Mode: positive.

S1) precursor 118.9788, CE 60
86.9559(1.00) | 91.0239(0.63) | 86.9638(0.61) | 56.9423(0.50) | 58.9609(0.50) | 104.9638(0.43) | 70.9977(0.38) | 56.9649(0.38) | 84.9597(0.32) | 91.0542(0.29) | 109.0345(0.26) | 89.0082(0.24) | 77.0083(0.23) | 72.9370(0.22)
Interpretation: Reads as inorganic or metal-containing ion. Estimated probability 0.80. The spectrum may be mixed. Retention time: 12.5 min.

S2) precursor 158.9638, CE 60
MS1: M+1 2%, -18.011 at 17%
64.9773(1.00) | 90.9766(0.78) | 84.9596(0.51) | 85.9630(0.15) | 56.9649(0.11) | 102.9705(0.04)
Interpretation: Reads as inorganic or metal-containing ion. Estimated probability 0.80. Retention time: 12.6 min.

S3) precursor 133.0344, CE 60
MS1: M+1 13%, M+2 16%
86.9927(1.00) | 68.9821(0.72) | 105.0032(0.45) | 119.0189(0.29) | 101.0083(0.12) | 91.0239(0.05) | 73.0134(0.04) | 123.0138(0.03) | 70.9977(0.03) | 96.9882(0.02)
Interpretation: Reads as magnesium adduct ion (MgC3H9O4+). Estimated probability 0.97. Retention time: 12.6 min.

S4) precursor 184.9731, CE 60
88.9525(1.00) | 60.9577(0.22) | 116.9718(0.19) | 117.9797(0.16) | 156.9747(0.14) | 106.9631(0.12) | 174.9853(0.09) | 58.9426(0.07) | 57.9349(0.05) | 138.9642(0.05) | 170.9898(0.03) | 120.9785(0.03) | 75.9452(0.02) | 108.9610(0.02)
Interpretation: Reads as inorganic or metal-containing ion. Estimated probability 0.80. The spectrum may be mixed. Retention time: 12.6 min.

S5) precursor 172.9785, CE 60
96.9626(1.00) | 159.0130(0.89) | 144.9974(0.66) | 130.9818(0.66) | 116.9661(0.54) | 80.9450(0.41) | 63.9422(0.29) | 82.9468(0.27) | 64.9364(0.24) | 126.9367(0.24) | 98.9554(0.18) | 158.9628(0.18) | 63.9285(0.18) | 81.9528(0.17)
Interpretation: Reads as inorganic or metal-containing ion. Estimated probability 0.80. The spectrum may be mixed. Retention time: 12.6 min.

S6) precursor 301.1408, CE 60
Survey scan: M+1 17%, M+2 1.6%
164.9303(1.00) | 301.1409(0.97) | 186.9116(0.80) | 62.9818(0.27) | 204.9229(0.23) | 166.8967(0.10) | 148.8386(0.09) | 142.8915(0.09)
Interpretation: Ion formula C16H22NaO4+; adduct and structure open. Another ion of the same compound would help confirm this. Some main peaks are unassigned, so the spectrum may be mixed. Retention time: 12.6 min.

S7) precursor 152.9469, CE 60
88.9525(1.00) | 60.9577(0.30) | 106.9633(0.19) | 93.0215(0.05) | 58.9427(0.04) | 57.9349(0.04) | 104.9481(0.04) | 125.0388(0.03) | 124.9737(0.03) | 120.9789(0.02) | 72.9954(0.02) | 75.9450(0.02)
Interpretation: Reads as inorganic or metal-containing ion. Estimated probability 0.80. The spectrum may be mixed. Retention time: 12.6 min.

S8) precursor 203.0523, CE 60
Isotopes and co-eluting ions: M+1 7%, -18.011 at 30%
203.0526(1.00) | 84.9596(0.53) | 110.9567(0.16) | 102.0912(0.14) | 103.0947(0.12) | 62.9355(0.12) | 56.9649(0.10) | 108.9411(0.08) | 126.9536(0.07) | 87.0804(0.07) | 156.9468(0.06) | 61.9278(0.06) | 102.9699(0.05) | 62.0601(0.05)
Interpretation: Reads as calcium adduct ion (CaC6H15N2OS+). Estimated probability 0.62. Retention time: 12.6 min.

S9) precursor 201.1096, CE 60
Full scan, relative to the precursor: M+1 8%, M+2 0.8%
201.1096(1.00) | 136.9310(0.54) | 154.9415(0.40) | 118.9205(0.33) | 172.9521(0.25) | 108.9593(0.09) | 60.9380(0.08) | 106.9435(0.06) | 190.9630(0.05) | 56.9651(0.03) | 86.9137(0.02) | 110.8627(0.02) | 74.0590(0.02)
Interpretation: Reads as inorganic or metal-containing ion. Estimated probability 0.80. Retention time: 12.6 min.

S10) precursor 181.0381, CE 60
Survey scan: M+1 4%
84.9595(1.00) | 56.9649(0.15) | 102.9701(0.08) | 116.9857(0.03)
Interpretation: Reads as inorganic or metal-containing ion. Estimated probability 0.80. Retention time: 12.6 min.

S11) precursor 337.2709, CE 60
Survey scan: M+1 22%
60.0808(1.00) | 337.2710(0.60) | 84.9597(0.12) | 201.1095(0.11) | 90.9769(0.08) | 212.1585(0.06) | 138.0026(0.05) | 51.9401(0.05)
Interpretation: By mass alone: 60.0808 C3H10N+. No confident formula. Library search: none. Retention time: 12.6 min.

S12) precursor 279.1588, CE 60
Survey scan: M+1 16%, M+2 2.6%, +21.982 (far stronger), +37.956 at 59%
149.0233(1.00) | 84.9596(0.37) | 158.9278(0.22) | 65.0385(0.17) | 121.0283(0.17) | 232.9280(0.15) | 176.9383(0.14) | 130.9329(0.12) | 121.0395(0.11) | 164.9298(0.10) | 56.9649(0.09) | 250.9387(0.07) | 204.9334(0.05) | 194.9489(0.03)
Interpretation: [M+H]+ of C16H22O4; a weak lead is Dibutyl phthalate, CCCCOC(=O)c1ccccc1C(=O)OCCCC or something close to it. Estimated probability 0.67. Retention time: 12.5 min.
Annotated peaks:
65.0385: C5H5+
121.0283: C7H5O2+
149.0233: C8H5O3+
Structure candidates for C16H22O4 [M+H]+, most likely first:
0.67 Dibutyl phthalate, CCCCOC(=O)c1ccccc1C(=O)OCCCC
0.06 Diisobutyl phthalate, CC(C)COC(=O)c1ccccc1C(=O)OCC(C)C
0.27 something else

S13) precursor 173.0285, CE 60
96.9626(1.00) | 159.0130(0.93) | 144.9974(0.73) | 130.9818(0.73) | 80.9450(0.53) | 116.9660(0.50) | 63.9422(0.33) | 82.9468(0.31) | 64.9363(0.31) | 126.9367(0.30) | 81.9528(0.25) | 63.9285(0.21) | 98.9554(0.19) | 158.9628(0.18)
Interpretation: Reads as inorganic or metal-containing ion. Estimated probability 0.80. The spectrum may be mixed. Retention time: 12.6 min.

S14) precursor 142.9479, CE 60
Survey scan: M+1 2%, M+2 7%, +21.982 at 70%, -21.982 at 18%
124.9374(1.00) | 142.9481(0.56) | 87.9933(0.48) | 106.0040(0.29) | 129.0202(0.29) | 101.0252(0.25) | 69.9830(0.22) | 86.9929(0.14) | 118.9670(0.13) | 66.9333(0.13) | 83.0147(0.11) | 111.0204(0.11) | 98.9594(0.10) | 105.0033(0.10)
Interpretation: Precursor loses H2O to 124.9374. No confident formula. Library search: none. Retention time: 12.6 min.

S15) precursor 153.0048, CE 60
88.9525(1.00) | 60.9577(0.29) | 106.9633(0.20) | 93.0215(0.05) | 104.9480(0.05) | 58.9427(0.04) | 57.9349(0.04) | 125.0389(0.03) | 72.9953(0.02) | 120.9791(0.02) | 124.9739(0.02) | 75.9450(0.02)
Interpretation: Reads as inorganic or metal-containing ion. Estimated probability 0.80. The spectrum may be mixed. Retention time: 12.6 min.

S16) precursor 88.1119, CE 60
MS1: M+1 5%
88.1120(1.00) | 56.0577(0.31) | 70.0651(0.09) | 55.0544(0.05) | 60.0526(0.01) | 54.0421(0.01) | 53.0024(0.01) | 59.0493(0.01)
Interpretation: Best ion formula, uncertain: C5H14N+. Retention time: 12.5 min.

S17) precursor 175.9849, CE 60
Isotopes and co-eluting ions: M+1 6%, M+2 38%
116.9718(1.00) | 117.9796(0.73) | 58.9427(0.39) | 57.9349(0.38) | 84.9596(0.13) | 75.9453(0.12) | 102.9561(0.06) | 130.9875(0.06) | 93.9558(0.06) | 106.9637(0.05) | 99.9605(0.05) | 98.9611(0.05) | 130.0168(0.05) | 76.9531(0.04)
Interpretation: Reads as inorganic or metal-containing ion. Estimated probability 0.80. Retention time: 12.6 min.

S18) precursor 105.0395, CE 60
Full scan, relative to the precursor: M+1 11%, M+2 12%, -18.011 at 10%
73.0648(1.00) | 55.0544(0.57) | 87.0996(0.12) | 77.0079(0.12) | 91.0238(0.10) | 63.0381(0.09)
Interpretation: Precursor loses C2H4 to 77.0079. No confident formula. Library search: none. Retention time: 12.6 min.

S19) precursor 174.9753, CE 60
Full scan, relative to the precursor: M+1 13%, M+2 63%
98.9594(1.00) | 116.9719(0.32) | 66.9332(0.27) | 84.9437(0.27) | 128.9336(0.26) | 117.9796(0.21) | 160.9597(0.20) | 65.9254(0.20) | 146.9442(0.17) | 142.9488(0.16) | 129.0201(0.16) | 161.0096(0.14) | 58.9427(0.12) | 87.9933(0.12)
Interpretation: Reads as inorganic or metal-containing ion. Estimated probability 0.80. Retention time: 12.6 min.

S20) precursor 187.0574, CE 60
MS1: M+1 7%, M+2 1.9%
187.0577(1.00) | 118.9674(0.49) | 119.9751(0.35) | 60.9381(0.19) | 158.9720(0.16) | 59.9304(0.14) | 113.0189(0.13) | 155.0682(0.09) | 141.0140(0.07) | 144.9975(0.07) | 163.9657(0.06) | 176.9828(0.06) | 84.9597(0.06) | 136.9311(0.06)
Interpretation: Reads as calcium adduct ion (CaC6H15N2S+). Estimated probability 0.56. Retention time: 12.5 min.

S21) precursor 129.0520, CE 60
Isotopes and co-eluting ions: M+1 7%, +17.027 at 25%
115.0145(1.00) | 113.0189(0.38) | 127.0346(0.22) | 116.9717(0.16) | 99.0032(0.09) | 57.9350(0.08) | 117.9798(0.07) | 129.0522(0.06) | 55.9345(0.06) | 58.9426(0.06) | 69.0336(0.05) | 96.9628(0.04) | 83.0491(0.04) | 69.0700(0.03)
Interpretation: Ion C4H10NaO3+, likely [M+Na]+ of C4H10O3; structure open. Some main peaks are unassigned, so the spectrum may be mixed. Retention time: 12.5 min.

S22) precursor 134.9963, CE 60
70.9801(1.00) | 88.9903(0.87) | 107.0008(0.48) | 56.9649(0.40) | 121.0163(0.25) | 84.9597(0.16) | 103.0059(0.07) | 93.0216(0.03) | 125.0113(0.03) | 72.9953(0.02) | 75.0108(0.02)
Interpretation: Reads as calcium adduct ion (CaC2H7O4+). Estimated probability 0.93. The spectrum may be mixed. Retention time: 12.6 min.

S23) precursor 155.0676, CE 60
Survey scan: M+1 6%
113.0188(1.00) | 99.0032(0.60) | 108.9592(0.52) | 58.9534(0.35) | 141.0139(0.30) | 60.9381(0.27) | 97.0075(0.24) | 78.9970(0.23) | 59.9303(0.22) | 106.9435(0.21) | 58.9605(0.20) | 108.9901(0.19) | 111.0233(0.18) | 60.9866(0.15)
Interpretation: Ion formula C6H12NaO3+; adduct and structure open. Another ion of the same compound would help confirm this. Some main peaks are unassigned, so the spectrum may be mixed. Retention time: 12.6 min.

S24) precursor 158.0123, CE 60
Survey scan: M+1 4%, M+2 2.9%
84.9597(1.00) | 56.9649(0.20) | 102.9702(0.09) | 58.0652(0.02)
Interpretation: Reads as inorganic or metal-containing ion. Estimated probability 0.80. Retention time: 12.6 min.

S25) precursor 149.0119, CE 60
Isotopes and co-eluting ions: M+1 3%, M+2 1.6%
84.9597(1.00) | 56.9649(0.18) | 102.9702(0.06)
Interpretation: Reads as calcium adduct ion (CaC3H9O4+). Estimated probability 0.96. Retention time: 12.6 min.

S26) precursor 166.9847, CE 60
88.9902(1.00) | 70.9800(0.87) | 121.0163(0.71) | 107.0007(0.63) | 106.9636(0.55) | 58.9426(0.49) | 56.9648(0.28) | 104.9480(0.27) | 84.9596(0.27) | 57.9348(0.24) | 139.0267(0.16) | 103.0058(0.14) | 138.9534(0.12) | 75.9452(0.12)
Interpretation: Reads as inorganic or metal-containing ion. Estimated probability 0.80. The spectrum may be mixed. Retention time: 12.6 min.

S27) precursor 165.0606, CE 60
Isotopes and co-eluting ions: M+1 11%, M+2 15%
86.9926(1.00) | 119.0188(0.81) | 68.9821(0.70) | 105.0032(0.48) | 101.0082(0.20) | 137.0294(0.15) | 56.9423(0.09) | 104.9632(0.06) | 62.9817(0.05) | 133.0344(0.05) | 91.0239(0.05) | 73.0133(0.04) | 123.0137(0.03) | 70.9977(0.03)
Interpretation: Reads as magnesium adduct ion (MgC4H13O5+). Estimated probability 0.82. Retention time: 12.6 min.

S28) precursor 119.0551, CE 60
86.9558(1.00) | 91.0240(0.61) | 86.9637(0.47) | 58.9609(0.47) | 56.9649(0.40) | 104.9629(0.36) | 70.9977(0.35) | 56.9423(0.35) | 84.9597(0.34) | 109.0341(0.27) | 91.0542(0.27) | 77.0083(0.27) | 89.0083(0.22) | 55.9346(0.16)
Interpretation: Precursor loses C2H4 to 91.0240. No confident formula. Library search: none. The spectrum may be mixed. Retention time: 12.6 min.

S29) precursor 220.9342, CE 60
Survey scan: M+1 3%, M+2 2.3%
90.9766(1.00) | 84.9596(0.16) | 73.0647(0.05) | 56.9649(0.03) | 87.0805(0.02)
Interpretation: Reads as inorganic or metal-containing ion. Estimated probability 0.80. Retention time: 12.6 min.

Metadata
Source: Quercus ilex
MS platform: Thermo Q Exactive Orbitrap
Time: day 12
Treatment: control (watered, not inoculated)
Method: positive mode
Material: leaf
Sample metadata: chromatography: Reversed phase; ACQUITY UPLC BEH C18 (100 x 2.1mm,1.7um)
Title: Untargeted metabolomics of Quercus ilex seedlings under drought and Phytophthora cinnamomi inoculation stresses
